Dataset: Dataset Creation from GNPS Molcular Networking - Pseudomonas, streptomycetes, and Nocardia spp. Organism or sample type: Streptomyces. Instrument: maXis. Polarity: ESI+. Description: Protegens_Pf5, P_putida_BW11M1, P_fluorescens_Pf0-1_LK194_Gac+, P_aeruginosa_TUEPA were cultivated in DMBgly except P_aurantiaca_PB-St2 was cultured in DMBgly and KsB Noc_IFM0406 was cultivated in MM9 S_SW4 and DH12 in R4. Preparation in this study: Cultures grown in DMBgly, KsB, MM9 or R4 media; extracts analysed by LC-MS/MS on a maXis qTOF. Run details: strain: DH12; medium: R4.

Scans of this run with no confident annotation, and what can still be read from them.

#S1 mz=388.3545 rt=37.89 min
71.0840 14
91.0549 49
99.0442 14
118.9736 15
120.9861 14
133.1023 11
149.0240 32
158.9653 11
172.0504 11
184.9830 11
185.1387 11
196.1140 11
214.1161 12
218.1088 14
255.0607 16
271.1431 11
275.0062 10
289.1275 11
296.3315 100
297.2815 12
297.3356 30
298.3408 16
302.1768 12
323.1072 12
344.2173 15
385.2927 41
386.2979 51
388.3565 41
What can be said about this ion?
Composition C24H47NNaO+; not identified further. This ion alone may not settle the call.

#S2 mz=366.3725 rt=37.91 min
88.0761 1
102.0922 1
284.2954 100 "C18H38NO+ (C6H10 lost)"
285.2992 21
286.3026 2
366.3742 24 "precursor"
What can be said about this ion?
[M+H]+ of C24H47NO; probably N-cyclohexyloctadecanamide, CCCCCCCCCCCCCCCCCC(=O)NC1CCCCC1 or a near isomer. Class: Fatty Acyls. Estimated probability 0.78.
Chance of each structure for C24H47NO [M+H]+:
- N-cyclohexyloctadecanamide, CCCCCCCCCCCCCCCCCC(=O)NC1CCCCC1: 0.78
- something else: 0.22

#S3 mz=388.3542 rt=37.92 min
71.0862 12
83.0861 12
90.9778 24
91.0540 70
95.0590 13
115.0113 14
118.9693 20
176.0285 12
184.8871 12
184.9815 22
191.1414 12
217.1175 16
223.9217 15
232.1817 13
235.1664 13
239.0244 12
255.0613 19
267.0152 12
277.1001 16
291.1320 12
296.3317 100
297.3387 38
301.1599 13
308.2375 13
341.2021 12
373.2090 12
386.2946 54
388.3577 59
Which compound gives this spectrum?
Composition C24H47NNaO+; not identified further. This ion alone may not settle the call.

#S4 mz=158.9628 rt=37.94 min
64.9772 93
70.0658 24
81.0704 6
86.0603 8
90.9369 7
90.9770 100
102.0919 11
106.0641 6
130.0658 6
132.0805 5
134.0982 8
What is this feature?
Reads as inorganic or metal-containing ion. Estimated probability 0.80.

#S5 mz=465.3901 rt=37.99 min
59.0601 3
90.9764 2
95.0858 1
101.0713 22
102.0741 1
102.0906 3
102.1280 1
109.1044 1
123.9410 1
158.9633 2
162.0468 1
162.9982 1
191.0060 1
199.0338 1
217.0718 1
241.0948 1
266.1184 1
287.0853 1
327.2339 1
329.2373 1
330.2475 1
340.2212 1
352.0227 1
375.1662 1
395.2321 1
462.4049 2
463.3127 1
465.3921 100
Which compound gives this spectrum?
Fragments with one fitting formula: 102.1280 C6H16N+, 101.0713 C4H9N2O+, 59.0601 C2H7N2+. No formula scored well. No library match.

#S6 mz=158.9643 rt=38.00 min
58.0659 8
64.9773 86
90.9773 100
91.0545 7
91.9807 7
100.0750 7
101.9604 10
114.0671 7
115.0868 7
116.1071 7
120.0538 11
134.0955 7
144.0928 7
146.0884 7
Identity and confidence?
Reads as inorganic or metal-containing ion. A better scan would help confirm this. Estimated probability 0.76.

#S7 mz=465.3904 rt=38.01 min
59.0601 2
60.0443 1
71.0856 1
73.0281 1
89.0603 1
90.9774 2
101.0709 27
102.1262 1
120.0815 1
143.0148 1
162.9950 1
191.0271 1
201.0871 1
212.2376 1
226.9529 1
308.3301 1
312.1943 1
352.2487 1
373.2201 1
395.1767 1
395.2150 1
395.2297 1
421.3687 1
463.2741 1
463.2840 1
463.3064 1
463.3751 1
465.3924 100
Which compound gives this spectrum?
Fragments with one fitting formula: 101.0709 C4H9N2O+, 59.0601 C2H7N2+. No formula scored well. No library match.

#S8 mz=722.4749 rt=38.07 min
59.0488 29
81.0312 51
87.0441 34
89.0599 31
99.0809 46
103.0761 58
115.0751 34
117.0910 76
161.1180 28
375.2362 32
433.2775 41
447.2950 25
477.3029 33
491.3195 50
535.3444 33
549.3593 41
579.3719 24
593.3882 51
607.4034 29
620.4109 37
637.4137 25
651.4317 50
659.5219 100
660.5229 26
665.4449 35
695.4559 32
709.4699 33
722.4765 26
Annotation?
Fragments with one fitting formula: 161.1180 C8H17O3+, 117.0910 C6H13O2+, 103.0761 C5H11O2+, 99.0809 C6H11O+, 89.0599 C4H9O2+, 87.0441 C4H7O2+, 59.0488 C3H7O+. Possible markers: 89.0599 (polyethylene glycol unit). No formula scored well. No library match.

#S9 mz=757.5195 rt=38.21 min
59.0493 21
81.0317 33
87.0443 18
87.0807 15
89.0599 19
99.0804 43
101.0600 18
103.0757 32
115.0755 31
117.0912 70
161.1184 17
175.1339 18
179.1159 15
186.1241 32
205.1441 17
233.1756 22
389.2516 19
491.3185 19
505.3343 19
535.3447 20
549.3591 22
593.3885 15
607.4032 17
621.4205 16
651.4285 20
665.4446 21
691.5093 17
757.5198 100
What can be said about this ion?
Fragments with one fitting formula: 117.0912 C6H13O2+, 115.0755 C6H11O2+, 103.0757 C5H11O2+, 101.0600 C5H9O2+, 99.0804 C6H11O+, 89.0599 C4H9O2+, 87.0807 C5H11O+, 87.0443 C4H7O2+, 59.0493 C3H7O+. Possible markers: 89.0599 (polyethylene glycol unit). No formula scored well. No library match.

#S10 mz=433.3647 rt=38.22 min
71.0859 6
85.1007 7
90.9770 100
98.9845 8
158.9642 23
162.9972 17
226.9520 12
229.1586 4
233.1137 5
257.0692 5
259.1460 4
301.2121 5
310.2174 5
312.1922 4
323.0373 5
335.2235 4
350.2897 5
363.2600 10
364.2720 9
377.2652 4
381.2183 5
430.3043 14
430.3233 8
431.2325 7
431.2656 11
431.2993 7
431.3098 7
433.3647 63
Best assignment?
Fragments with one fitting formula: 85.1007 C6H13+, 71.0859 C5H11+. No formula scored well. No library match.

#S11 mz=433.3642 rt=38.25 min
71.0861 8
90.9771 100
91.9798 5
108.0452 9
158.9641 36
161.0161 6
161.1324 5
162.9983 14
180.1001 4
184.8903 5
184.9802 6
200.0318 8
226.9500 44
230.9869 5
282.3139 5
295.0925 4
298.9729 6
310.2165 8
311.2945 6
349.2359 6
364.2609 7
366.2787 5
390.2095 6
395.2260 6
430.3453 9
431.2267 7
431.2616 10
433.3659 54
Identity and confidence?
Fragments with one fitting formula: 108.0452 C6H6NO+, 71.0861 C5H11+. No formula scored well. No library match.

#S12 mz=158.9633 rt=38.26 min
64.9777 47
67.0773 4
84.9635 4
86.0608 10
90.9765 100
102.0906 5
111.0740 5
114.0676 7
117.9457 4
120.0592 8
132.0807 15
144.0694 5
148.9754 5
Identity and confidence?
Reads as inorganic or metal-containing ion. Estimated probability 0.80.

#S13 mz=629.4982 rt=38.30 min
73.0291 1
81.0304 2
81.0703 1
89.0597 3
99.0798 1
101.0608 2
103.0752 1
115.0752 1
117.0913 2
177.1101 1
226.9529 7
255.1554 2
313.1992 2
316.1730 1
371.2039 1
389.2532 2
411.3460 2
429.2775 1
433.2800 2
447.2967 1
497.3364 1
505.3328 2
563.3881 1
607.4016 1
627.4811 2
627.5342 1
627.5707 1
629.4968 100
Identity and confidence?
Fragments with one fitting formula: 117.0913 C6H13O2+, 89.0597 C4H9O2+, 81.0703 C6H9+, 73.0291 C3H5O2+. Possible markers: 89.0597 (polyethylene glycol unit). No formula scored well. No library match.

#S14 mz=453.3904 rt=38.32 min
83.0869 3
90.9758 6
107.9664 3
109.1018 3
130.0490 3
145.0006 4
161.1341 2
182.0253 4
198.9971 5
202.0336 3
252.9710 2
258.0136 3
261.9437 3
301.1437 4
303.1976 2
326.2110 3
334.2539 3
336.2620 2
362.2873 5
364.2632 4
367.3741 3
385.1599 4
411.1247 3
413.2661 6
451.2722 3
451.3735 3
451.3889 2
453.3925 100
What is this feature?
Composition C26H54NaO4+; not identified further. This ion alone may not settle the call.

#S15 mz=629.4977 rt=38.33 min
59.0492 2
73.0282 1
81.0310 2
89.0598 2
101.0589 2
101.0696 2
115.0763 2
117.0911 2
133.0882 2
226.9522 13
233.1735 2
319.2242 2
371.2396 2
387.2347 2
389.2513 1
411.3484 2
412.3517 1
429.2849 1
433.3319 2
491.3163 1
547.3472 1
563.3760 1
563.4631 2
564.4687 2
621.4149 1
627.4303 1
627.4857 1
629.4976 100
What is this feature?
Fragments with one fitting formula: 117.0911 C6H13O2+, 89.0598 C4H9O2+, 73.0282 C3H5O2+, 59.0492 C3H7O+. Possible markers: 89.0598 (polyethylene glycol unit). No formula scored well. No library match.

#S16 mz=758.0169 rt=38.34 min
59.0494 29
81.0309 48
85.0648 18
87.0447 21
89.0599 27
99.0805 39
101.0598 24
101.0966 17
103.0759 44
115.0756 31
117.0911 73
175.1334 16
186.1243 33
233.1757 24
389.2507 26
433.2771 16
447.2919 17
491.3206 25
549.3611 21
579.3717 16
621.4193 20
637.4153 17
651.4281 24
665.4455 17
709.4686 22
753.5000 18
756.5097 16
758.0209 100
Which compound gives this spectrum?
Fragments with one fitting formula: 117.0911 C6H13O2+, 115.0756 C6H11O2+, 103.0759 C5H11O2+, 101.0966 C6H13O+, 101.0598 C5H9O2+, 99.0805 C6H11O+, 89.0599 C4H9O2+, 87.0447 C4H7O2+, 85.0648 C5H9O+, 59.0494 C3H7O+. Possible markers: 89.0599 (polyethylene glycol unit). No formula scored well. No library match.

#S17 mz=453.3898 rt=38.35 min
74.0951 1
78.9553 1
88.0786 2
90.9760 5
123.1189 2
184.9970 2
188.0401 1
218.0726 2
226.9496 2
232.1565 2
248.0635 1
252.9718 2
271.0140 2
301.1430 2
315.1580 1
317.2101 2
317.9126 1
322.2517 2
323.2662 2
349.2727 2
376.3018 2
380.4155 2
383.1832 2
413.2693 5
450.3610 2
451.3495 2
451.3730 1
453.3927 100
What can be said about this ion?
Tentative composition C26H54NaO4+. This ion alone may not settle the call.

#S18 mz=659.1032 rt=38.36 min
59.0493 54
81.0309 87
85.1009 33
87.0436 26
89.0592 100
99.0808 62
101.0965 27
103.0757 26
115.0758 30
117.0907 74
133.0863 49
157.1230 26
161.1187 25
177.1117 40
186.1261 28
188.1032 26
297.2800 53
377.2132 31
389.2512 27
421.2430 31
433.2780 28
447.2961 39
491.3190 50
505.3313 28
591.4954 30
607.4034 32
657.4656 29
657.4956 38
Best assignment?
Fragments with one fitting formula: 157.1230 C9H17O2+, 133.0863 C6H13O3+, 115.0758 C6H11O2+, 103.0757 C5H11O2+, 101.0965 C6H13O+, 99.0808 C6H11O+, 89.0592 C4H9O2+, 87.0436 C4H7O2+, 85.1009 C6H13+, 59.0493 C3H7O+. Possible markers: 133.0863 (polyethylene glycol unit), 89.0592 (polyethylene glycol unit). No formula scored well. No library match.

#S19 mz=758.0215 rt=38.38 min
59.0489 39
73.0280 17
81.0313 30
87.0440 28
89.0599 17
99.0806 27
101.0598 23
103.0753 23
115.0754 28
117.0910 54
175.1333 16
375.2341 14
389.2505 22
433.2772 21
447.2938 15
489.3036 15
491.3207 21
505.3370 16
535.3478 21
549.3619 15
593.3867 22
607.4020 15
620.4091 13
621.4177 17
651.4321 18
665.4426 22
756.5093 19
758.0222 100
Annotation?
Fragments with one fitting formula: 117.0910 C6H13O2+, 115.0754 C6H11O2+, 103.0753 C5H11O2+, 101.0598 C5H9O2+, 99.0806 C6H11O+, 89.0599 C4H9O2+, 87.0440 C4H7O2+, 73.0280 C3H5O2+, 59.0489 C3H7O+. Possible markers: 89.0599 (polyethylene glycol unit). No formula scored well. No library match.
